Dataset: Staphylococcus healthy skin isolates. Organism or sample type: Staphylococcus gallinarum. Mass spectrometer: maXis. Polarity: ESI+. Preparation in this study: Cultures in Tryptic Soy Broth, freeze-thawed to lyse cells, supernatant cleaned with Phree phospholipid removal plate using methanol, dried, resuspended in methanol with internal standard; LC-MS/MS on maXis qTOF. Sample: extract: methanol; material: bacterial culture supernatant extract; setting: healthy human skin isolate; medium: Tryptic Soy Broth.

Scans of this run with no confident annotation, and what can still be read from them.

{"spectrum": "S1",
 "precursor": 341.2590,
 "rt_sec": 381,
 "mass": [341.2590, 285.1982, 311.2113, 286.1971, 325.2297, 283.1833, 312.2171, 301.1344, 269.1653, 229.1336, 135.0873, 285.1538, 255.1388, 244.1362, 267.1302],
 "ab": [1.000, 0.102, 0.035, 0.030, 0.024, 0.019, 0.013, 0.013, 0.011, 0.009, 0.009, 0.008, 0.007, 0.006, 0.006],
 "ann": ["C22H33N2O+ (precursor)", "C18H25N2O+ (C4H8 lost)", "C20H27N2O+ (C2H6 lost)", "", "C21H29N2O+ (CH4 lost)", "C18H23N2O+ (C4H10 lost)", "", "", "C17H21N2O+ (C5H12 lost)", "C14H17N2O+", "", "", "", "", ""]}
Result: Ion formula probably C22H33N2O+. (p = 0.61).
Ranked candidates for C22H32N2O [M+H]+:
  13% CC(C)(C)c1cc(-c2cnc3n2CCCCC3)cc(C(C)(C)C)c1O
  87% none of these

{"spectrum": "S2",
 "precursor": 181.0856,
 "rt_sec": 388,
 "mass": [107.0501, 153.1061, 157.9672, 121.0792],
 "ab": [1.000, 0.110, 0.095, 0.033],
 "ann": ["C7H7O+ (C3H6O2 lost)", "", "", ""]}
Result: Ion C10H13O3+, likely [M+H]+ of C10H12O3; structure open. (p = 0.79)

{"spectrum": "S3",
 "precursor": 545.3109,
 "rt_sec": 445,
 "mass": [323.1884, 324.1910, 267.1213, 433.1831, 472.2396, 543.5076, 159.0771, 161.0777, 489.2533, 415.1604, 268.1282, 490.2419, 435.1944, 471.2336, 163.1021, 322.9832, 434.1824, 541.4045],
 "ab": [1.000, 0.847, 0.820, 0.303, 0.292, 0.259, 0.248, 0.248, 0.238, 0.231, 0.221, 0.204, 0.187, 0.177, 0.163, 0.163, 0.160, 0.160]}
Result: Formula candidates: C32H41N4O4+ (score 0.10, explains 68%). Losses from the precursor: C4H8 to 489.2533.
